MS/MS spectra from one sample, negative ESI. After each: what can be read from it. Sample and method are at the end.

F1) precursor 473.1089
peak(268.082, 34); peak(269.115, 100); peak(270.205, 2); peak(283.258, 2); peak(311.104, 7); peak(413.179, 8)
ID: Ion formula C23H21O11-; adduct and structure open. This scan alone may not settle the call. Much of the strong signal is not assigned to this ion. Eluted at 50.9 min. CE 35.

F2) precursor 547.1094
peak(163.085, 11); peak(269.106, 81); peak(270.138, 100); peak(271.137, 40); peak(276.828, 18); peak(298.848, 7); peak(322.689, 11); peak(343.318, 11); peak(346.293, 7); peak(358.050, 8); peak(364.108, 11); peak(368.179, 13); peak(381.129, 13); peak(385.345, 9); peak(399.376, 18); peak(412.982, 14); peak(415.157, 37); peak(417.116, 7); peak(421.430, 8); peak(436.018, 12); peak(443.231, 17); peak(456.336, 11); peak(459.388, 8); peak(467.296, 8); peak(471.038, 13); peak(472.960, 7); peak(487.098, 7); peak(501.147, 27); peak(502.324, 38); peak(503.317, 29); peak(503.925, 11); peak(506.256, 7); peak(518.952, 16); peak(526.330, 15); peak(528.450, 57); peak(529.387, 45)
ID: Ion formula C25H23O14-; adduct and structure open. This scan alone may not settle the call. Much of the strong signal is not assigned to this ion. Eluted at 51.2 min. CE 35.

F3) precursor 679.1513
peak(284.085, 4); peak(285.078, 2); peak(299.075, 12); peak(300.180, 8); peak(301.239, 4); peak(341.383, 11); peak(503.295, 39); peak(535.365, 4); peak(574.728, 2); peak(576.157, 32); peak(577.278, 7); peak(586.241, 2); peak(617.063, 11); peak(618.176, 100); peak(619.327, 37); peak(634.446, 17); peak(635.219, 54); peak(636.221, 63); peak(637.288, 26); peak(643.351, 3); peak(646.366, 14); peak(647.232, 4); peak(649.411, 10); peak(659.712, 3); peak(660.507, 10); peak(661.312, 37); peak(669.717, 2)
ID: Ion formula probably C30H31O18-. This scan alone may not settle the call. Much of the strong signal is not assigned to this ion. Eluted at 51.0 min. CE 35.

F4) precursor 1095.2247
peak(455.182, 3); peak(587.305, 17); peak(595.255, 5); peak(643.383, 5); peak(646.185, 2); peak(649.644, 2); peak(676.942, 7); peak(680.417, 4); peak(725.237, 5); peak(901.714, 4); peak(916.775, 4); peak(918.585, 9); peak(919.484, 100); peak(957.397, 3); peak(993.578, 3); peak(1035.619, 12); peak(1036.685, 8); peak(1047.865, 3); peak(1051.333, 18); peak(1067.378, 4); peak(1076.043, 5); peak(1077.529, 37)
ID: Ion formula probably C50H47O28-. This ion alone may not settle the call. Much of the strong signal is not assigned to this ion. Eluted at 51.1 min. CE 35.

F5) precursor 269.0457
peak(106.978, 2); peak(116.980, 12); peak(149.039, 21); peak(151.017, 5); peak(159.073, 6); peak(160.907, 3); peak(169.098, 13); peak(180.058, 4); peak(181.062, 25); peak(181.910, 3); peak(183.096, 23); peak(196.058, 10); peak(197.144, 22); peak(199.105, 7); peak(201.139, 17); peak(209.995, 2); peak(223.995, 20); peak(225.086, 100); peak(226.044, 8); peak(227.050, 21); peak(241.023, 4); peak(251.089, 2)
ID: Ion formula C15H9O5-; adduct and structure open. This scan alone may not settle the call. Eluted at 50.8 min. CE 35.

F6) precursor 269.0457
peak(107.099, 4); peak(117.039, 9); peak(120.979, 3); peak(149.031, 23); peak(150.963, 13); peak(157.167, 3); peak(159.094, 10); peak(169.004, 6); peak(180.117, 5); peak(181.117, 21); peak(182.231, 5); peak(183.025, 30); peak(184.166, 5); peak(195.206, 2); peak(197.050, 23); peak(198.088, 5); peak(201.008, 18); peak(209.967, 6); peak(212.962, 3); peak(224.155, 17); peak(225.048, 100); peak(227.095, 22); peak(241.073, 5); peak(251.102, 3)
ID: Ion formula C15H9O5-; adduct and structure open. This scan alone may not settle the call. Eluted at 50.9 min. CE 35.

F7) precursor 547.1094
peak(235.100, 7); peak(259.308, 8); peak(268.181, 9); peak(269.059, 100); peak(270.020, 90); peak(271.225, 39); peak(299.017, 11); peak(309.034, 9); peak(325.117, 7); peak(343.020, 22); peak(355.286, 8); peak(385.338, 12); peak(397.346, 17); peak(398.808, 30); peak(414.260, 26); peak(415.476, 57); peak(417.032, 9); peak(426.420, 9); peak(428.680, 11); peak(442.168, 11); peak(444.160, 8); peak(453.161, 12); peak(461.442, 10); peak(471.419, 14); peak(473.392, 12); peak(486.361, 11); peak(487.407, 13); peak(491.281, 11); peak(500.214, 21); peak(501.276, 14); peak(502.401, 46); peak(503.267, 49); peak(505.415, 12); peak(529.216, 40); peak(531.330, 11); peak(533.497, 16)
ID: Ion formula C25H23O14-; adduct and structure open. This scan alone may not settle the call. Much of the strong signal is not assigned to this ion. Eluted at 51.2 min. CE 35.

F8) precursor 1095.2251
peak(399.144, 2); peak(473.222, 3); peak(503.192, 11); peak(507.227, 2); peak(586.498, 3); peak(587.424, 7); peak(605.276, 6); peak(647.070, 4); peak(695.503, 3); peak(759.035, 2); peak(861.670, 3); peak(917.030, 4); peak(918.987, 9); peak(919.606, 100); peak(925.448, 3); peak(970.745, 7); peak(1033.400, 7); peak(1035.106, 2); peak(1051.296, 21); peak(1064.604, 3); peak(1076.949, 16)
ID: Ion formula probably C50H47O28-. Much of the strong signal is not assigned to this ion. Eluted at 51.1 min. CE 35.

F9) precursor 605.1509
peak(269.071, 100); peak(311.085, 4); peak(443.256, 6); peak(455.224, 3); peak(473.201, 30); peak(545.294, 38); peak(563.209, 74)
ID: Ion formula C28H29O15-; adduct and structure open. This scan alone may not settle the call. Much of the strong signal is not assigned to this ion. Eluted at 50.9 min. CE 35.

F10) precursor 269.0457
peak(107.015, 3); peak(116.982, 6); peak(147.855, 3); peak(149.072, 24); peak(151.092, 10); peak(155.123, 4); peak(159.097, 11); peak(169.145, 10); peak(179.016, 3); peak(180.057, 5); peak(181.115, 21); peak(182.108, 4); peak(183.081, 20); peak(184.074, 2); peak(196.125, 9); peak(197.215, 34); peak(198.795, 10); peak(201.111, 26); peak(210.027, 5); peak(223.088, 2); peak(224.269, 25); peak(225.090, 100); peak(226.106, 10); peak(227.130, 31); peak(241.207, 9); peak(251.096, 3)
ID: Ion formula C15H9O5-; adduct and structure open. This scan alone may not settle the call. Eluted at 50.8 min. CE 35.

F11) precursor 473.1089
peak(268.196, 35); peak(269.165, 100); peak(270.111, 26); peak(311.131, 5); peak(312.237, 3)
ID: Ion formula C23H21O11-; adduct and structure open. This scan alone may not settle the call. Much of the strong signal is not assigned to this ion. Eluted at 50.6 min. CE 35.

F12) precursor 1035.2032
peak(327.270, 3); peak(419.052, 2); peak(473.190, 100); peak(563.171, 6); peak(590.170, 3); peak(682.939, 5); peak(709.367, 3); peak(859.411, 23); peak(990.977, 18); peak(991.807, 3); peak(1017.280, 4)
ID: Ion formula probably C48H43O26-. Eluted at 50.8 min. CE 35.
Peak assignments: 473.190 C36H25O-

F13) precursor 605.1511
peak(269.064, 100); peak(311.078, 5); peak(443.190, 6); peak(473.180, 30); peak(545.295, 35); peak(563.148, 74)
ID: Ion formula C28H29O15-; adduct and structure open. This scan alone may not settle the call. Eluted at 50.9 min. CE 35.

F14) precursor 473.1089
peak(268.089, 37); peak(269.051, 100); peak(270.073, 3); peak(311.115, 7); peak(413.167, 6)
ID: Ion C23H21O11-, likely [M-H]- of C23H22O11; structure open. This scan alone may not settle the call. Eluted at 50.8 min. CE 35.
Peak assignments: 268.089 C20H12O-•; 269.051 C8H13O10-

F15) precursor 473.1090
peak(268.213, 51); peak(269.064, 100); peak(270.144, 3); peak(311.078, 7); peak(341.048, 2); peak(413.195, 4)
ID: Ion formula C23H21O11-; adduct and structure open. This scan alone may not settle the call. Much of the strong signal is not assigned to this ion. Eluted at 50.8 min. CE 35.

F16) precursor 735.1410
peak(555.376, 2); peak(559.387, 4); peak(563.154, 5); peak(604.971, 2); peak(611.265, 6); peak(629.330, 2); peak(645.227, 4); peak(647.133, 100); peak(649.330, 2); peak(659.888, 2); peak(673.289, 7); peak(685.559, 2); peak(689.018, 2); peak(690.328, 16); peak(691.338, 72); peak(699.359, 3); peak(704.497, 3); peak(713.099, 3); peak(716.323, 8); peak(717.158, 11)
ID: Ion formula probably C32H31O20-. Much of the strong signal is not assigned to this ion. Eluted at 50.9 min. CE 35.

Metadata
Listed for the study as a whole: Petroselinum crispum, blank sample
Acquired on: LTQ-FT (Thermo Fisher Scientific)
Sample: organism: Petroselinum crispum; treatment: greenhouse grown, 34S labeled; tissue: shoot; cultivar: Paramount
Dataset: LC-MS analysis of parsley
Repository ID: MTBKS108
